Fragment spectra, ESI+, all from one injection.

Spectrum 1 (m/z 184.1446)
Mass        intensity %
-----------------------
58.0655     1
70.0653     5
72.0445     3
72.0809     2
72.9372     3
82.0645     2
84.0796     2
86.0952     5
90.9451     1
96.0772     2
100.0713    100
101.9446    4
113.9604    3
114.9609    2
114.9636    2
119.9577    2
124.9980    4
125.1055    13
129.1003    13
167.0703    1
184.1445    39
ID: Tentative composition C9H18N3O+. The call may need more than this one scan. Some main peaks are unassigned, so the spectrum may be mixed. Retention 7.5 min.

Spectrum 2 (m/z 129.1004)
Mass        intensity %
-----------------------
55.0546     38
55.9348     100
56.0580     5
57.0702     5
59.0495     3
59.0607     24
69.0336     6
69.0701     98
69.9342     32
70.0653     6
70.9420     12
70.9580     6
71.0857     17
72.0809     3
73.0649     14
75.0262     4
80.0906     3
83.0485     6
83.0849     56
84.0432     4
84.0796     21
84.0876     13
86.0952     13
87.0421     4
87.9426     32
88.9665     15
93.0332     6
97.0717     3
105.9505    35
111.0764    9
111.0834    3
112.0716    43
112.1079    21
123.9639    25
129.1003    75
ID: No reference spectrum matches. No confident formula. Fragments with one fitting formula: 83.0849 C6H11+, 83.0485 C5H7O+. Retention 7.4 min.

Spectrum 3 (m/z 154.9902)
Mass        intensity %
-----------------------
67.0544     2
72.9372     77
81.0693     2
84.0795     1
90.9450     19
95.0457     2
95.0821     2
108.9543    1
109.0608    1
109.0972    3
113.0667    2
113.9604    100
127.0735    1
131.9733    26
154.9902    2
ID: Reads as inorganic or metal-containing ion. Retention 7.4 min.

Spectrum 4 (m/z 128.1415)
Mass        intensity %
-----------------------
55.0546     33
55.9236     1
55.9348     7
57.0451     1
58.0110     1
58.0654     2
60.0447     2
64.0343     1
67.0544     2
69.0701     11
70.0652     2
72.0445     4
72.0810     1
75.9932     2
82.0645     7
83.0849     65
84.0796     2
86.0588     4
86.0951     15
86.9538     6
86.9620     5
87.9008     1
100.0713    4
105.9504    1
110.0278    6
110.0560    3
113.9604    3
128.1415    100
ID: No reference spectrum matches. No confident formula. Precursor loses C3H6 to 86.0951. Fragments with one fitting formula: 83.0849 C6H11+. Retention 7.4 min.

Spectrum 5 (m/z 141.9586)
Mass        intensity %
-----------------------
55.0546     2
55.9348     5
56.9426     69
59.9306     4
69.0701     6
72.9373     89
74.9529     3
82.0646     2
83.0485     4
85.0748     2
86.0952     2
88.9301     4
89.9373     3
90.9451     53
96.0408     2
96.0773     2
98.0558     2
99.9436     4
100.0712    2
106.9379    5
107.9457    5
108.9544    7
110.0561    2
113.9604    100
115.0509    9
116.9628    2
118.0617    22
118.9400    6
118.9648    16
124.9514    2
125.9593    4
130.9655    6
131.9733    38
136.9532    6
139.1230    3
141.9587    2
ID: Reads as inorganic or metal-containing ion. Retention 7.4 min.

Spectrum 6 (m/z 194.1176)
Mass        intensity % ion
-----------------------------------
58.0655     20          C3H8N+
96.0773     2
107.0444    7
135.0431    79          C8H7O2+ (loss of C3H9N)
162.0662    1
194.1176    100         precursor
ID: [M]+ of C11H16NO2; best candidate, uncertain: (4-carboxyphenyl)methyl-trimethylazanium, C[N+](C)(C)Cc1ccc(C(=O)O)cc1. Retention 7.4 min.
Chance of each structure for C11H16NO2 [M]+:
  (4-carboxyphenyl)methyl-trimethylazanium, C[N+](C)(C)Cc1ccc(C(=O)O)cc1 (0.58)
  (3-carboxyphenyl)methyl-trimethylazanium, C[N+](C)(C)Cc1cccc(C(=O)O)c1 (0.06)
  other (0.36)

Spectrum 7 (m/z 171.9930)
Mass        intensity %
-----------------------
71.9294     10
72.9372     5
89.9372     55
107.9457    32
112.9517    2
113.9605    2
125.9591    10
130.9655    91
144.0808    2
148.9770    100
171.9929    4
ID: Reads as inorganic or metal-containing ion. Retention 7.4 min.

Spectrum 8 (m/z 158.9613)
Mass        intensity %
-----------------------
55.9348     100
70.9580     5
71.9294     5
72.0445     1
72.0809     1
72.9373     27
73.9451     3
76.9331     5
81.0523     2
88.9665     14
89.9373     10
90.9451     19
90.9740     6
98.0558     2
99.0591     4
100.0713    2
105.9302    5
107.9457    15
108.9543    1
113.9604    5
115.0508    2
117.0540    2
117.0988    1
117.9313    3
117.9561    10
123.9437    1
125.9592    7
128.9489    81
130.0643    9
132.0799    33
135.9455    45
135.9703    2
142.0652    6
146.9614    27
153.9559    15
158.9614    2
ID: Reads as inorganic or metal-containing ion. Retention 7.4 min.

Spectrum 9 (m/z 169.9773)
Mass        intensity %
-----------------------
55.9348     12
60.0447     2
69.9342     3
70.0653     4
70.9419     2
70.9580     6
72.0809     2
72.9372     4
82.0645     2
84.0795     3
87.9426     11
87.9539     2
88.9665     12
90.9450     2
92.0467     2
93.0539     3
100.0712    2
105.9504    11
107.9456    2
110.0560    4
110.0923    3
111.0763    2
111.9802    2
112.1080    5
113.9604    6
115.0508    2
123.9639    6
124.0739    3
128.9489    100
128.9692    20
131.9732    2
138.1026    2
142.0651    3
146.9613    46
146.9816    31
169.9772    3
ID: Reads as inorganic or metal-containing ion. Retention 7.4 min.

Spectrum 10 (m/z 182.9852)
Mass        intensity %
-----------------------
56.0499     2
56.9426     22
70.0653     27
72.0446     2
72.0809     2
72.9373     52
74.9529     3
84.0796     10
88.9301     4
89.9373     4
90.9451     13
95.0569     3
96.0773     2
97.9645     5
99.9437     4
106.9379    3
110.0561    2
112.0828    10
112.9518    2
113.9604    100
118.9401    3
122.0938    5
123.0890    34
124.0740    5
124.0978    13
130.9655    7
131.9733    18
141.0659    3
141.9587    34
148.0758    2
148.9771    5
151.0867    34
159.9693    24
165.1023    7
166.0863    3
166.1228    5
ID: Reads as inorganic or metal-containing ion. Retention 7.4 min.

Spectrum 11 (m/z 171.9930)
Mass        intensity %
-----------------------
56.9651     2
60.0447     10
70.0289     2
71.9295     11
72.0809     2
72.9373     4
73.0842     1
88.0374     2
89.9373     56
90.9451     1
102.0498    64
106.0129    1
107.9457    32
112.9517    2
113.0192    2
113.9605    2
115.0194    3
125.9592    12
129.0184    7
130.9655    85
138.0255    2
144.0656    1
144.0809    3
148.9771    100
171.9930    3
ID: Reads as inorganic or metal-containing ion. Retention 7.5 min.

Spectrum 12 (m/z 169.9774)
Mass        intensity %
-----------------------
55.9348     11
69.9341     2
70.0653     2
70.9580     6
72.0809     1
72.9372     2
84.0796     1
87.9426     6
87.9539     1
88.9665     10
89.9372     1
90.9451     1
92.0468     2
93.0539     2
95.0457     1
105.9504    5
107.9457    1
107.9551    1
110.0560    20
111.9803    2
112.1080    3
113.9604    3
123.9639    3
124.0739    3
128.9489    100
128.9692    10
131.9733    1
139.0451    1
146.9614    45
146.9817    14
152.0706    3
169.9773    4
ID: Reads as inorganic or metal-containing ion. Retention 7.5 min.

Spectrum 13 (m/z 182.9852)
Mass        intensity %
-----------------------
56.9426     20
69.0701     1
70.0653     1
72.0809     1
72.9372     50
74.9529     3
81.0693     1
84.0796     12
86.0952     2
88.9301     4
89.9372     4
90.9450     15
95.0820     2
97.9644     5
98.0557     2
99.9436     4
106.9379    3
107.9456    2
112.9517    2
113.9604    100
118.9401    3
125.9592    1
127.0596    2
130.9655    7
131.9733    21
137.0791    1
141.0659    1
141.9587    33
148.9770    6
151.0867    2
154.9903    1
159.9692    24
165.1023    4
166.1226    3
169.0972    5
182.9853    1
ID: Reads as inorganic or metal-containing ion. Retention 7.4 min.

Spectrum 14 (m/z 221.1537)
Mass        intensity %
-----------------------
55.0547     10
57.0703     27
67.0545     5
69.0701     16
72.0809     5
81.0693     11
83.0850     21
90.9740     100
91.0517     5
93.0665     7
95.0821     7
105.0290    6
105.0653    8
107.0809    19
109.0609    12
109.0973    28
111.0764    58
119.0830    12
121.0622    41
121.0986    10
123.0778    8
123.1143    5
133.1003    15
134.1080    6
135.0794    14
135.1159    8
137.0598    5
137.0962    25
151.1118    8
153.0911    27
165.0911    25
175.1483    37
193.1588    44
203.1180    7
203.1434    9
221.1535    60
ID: Tentative composition C14H21O2+. The call may need more than this one scan. Retention 7.4 min.

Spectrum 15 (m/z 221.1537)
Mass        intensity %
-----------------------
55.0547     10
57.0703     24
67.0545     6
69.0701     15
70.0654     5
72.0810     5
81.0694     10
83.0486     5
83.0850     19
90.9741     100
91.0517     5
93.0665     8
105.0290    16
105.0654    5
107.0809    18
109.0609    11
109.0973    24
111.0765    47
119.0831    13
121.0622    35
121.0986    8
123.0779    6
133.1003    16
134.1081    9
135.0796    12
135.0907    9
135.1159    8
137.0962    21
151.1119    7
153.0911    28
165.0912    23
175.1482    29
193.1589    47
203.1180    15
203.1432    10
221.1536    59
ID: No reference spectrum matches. No confident formula. Precursor loses CH2O2 to 175.1482, C5H8 to 153.0911. Fragments with one fitting formula: 135.1159 C10H15+, 135.0796 C9H11O+, 133.1003 C10H13+, 83.0850 C6H11+, 81.0694 C6H9+. Retention 7.5 min.

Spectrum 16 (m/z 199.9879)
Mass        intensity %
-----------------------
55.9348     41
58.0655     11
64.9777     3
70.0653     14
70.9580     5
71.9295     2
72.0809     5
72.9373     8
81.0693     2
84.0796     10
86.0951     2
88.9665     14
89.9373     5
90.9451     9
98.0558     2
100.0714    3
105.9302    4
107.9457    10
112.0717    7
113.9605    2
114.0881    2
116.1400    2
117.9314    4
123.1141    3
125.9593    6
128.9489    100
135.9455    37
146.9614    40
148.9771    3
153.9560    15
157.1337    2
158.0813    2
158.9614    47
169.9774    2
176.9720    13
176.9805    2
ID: Reads as inorganic or metal-containing ion. Retention 7.4 min.

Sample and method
Sample origin: Caenorhabditis elegans
Instrument: Q Exactive HF
Study design: Comparative metabolomics of C. elegans mutants lacking lysosome-related organelles (glo-1) or carboxylesterases (cest genes) against wild type, to find which modular ascarosides and glucosides depend on them. Worm body (endo) and spent medium (exo) extracts were analysed.
Material: worm body (endo-metabolome)
Method: positive ion mode
Genotype: cest-33 mutant
Project: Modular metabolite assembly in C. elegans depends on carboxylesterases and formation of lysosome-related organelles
